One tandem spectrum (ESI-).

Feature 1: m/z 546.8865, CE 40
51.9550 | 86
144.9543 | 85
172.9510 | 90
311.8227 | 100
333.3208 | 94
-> Reads as inorganic or metal-containing ion. (p = 0.65). Retention 2.7 min.

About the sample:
Organism: Mus musculus
Mass spectrometer: Thermo Q Exactive HF hybrid Orbitrap
Study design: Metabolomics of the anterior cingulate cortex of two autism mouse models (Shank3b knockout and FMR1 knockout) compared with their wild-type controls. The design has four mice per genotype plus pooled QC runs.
Sample metadata: genotype: Shank3b knockout; material: anterior cingulate cortex; chromatography: Reversed phase; Thermo Hypersil GOLD aQ (100 x 2.1mm,1.9um); sample source: Anterior Cingulate Cortex; treatment: KO
Project: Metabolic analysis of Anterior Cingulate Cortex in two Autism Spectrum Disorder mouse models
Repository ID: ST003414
